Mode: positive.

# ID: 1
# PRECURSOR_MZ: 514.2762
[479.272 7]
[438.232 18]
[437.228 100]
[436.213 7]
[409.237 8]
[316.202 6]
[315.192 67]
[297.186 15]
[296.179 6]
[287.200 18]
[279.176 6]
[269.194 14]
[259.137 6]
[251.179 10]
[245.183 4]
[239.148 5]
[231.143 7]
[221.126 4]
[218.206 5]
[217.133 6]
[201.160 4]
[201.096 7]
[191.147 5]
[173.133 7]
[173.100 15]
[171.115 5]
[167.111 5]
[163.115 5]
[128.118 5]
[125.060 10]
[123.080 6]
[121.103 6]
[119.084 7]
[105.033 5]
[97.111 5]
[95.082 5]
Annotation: Fragments with one fitting formula: 123.080 C8H11O+, 119.084 C9H11+. No confident formula. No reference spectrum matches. It comes off at 6.8 min.

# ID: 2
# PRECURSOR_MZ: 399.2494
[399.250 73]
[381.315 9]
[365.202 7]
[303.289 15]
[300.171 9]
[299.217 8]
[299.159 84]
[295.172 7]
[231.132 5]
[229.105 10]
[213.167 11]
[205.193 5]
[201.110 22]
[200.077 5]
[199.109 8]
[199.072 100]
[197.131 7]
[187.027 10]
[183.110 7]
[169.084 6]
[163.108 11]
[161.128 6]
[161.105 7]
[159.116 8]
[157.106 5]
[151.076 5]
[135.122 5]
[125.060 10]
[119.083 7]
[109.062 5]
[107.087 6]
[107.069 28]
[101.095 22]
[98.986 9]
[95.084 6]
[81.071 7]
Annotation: Likely Tri(butoxyethyl)phosphate, CCCCOCCOP(=O)(OCCOCCCC)OCCOCCCC or a close isomer (C18H39O7P, [M+H]+). Class: Organic phosphoric acids and derivatives. (p = 0.73). It comes off at 6.8 min.
Peaks: 399.250 C18H40O7P+ (precursor); 299.159 C12H28O6P+; 205.193 C15H25+; 201.110 C10H17O4+; 199.109 C14H15O+; 199.072 C6H16O5P+; 197.131 C15H17+; 169.084 C9H13O3+; 159.116 C12H15+; 107.069 C4H11O3+; 101.095 C6H13O+; 95.084 C7H11+
Chance of each structure for C18H39O7P [M+H]+: Tri(butoxyethyl)phosphate, CCCCOCCOP(=O)(OCCOCCCC)OCCOCCCC, p=0.56; tris[1-(2-methylpropoxy)ethyl] phosphate, CC(C)COC(C)OP(=O)(OC(C)OCC(C)C)OC(C)OCC(C)C, p=0.11; none of these, p=0.33

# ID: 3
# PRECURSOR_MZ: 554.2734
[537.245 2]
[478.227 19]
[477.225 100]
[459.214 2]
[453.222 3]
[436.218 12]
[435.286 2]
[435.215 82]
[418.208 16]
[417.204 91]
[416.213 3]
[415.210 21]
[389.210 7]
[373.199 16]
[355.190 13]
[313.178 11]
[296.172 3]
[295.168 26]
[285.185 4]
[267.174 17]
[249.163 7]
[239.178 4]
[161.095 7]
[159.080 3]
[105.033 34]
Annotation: Tentative composition C31H40NO8+. Another ion of the same compound would help confirm this. (p = 0.62). It comes off at 6.8 min.
Peaks: 477.225 C29H33O6+ (C2H7NO2 lost); 417.204 C27H29O4+; 389.210 C26H29O3+; 373.199 C22H29O5+; 355.190 C25H25NO+•; 313.178 C20H25O3+; 295.168 C20H23O2+; 267.174 C19H23O+; 249.163 C19H21+; 161.095 C11H13O+; 105.033 C7H5O+

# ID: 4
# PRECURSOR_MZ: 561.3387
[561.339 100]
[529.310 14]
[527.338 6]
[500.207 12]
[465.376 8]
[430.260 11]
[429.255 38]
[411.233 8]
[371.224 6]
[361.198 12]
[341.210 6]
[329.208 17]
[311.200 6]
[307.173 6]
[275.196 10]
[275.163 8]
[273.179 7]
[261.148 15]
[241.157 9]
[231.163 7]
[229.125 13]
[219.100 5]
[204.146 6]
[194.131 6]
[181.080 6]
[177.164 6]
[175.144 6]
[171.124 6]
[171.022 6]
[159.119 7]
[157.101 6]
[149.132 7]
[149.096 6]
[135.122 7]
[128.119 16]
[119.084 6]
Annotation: The ion is C30H50NaO8+. Another ion of the same compound would help confirm this. It comes off at 6.8 min.

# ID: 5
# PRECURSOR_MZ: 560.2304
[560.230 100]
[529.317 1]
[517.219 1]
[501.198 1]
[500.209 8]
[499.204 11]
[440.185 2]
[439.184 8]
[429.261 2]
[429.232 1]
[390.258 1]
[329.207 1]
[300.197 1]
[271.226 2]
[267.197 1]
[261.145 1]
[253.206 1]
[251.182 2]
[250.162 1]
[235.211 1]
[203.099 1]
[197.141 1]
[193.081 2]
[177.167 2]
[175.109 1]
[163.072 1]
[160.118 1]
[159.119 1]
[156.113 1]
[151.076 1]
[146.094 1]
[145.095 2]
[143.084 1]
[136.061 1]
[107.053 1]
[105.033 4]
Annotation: Precursor loses C2H4O2 to 500.209. Fragments with one fitting formula: 146.094 C10H12N+, 145.095 C6H13N2O2+, 143.084 C11H11+. No confident formula. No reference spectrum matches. It comes off at 6.9 min.

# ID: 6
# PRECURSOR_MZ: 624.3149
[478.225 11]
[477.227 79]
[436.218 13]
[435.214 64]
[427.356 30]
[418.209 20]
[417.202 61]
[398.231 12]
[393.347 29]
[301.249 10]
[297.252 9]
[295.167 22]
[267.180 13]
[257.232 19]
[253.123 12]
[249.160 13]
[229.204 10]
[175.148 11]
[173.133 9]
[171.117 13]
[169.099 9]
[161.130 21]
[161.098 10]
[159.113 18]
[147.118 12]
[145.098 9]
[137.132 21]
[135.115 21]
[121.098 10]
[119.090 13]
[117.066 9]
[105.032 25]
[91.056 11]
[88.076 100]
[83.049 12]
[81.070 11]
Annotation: Fragments with one fitting formula: 169.099 C13H13+, 137.132 C10H17+, 88.076 C4H10NO+, 83.049 C5H7O+, 81.070 C6H9+. No confident formula. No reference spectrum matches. It comes off at 6.9 min.

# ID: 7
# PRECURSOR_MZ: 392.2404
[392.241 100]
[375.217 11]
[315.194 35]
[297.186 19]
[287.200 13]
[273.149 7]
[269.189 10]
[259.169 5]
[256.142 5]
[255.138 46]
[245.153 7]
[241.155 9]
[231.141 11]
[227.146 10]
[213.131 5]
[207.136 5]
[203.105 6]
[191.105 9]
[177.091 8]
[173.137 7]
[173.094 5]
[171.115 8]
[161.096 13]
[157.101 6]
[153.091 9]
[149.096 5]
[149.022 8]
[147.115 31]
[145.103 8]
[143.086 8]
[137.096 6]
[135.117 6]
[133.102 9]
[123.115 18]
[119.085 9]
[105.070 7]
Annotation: Likely formula C22H30O5 ([M+NH4]+, ion C22H34NO5+). It comes off at 7.0 min.

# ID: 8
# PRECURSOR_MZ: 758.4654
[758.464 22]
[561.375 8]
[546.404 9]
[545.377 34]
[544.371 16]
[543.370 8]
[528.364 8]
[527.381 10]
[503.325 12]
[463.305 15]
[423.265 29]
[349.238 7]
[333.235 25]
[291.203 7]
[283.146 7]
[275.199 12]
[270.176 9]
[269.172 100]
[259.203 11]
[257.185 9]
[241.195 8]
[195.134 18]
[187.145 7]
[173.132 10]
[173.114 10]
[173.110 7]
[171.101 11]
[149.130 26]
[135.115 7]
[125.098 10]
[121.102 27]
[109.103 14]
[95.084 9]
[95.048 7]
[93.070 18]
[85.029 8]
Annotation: Fragments with one fitting formula: 173.132 C13H17+, 171.101 C9H15O3+, 93.070 C7H9+. No confident formula. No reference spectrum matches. It comes off at 7.0 min.

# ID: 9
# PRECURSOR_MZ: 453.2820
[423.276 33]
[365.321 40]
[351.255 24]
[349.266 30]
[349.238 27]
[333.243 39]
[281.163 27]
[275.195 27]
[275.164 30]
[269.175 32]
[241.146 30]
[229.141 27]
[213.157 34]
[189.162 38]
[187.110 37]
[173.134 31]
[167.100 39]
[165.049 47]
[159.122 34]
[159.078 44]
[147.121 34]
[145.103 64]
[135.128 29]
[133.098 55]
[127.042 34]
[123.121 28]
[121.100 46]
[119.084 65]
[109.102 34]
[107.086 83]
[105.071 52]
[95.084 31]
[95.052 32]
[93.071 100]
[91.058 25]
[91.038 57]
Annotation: Tentative composition C25H41O7+. It comes off at 7.1 min.

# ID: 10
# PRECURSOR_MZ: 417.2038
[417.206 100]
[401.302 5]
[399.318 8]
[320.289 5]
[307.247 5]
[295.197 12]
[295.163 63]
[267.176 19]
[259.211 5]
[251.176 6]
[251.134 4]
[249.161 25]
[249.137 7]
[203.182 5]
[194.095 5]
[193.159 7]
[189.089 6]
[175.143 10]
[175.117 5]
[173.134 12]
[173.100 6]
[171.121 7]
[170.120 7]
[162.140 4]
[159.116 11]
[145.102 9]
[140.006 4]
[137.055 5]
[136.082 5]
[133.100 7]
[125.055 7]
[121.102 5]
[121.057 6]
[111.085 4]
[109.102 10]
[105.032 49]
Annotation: Fragments with one fitting formula: 159.116 C12H15+. Ranked ion formulas (unconfirmed): C19H33N2O6S+, score 0.13. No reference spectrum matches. It comes off at 7.1 min.

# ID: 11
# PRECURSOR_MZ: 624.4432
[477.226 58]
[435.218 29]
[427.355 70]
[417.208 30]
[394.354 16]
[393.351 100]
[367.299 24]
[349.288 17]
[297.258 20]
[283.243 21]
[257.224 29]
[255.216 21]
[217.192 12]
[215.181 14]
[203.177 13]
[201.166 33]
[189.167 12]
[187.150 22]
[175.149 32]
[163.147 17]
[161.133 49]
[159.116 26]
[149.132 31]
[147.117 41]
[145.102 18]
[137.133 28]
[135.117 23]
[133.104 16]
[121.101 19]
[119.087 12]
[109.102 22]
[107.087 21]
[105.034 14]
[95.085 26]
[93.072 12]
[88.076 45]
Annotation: The ion is C35H62NO8+. It comes off at 7.2 min.

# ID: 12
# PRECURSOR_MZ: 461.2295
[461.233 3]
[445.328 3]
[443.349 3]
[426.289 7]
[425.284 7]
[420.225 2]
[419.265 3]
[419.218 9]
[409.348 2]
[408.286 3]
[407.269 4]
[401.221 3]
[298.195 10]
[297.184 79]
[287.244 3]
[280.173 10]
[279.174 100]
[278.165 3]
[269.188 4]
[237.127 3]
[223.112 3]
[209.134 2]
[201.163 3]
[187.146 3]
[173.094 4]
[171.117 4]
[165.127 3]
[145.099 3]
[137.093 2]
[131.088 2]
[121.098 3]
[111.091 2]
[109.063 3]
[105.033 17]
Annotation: Tentative composition C29H33O5+. Class: Prenol lipids. (p = 0.81). It comes off at 7.2 min.
Peaks: 461.233 C29H33O5+ (precursor); 419.218 C27H31O4+ (C2H2O lost); 297.184 C20H25O2+; 279.174 C20H23O+; 269.188 C19H25O+; 173.094 C12H13O+; 105.033 C7H5O+

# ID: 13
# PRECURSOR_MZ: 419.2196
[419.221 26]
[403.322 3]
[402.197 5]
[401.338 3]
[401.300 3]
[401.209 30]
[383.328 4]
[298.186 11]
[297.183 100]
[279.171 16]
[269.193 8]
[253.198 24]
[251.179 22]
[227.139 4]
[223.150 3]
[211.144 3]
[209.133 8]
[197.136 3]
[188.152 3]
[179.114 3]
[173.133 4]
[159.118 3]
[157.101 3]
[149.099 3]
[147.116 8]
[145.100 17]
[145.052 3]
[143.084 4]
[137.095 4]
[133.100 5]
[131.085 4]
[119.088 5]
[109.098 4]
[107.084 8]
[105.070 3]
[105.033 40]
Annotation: Fragments with one fitting formula: 145.100 C11H13+. Ranked ion formulas (unconfirmed): C19H35N2O6S+, score 0.40. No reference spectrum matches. It comes off at 7.3 min.

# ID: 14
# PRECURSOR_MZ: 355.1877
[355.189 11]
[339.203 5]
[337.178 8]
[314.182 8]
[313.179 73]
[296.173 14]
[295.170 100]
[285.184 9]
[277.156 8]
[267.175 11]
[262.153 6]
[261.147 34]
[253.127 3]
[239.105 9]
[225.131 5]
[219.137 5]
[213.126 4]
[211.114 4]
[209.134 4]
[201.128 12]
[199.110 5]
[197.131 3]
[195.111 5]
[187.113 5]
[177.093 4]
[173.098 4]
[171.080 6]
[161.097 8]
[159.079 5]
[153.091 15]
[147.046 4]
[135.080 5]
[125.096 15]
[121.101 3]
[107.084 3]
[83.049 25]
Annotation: Tentative composition C22H27O4+. Another ion of the same compound would help confirm this. It comes off at 7.3 min.

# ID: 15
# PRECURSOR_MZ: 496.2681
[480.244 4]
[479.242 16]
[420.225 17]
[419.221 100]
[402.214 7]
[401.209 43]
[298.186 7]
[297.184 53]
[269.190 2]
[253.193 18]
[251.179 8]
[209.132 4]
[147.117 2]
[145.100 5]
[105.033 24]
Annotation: Likely formula C29H34O6 ([M+NH4]+, ion C29H38NO6+). (p = 0.95). It comes off at 7.3 min.
Peaks: 401.209 C27H29O3+ (C2H9NO3 lost); 297.184 C20H25O2+; 253.193 C19H25+; 251.179 C19H23+; 145.100 C11H13+; 105.033 C7H5O+

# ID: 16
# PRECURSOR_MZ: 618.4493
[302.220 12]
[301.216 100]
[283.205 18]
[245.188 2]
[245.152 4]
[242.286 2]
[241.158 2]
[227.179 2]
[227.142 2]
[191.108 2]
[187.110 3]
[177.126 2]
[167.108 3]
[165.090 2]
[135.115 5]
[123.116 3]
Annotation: Tentative composition C40H60NO4+. It comes off at 7.3 min.

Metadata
Species: Euphorbia lagascae
MS platform: maXis
Sample: method: LC-MS/MS reverse phase C18, ESI positive, qTOF maXis II; extract: ethyl acetate then acetonitrile; material: whole plant, pooled specimens; setting: botanical garden greenhouse
Title: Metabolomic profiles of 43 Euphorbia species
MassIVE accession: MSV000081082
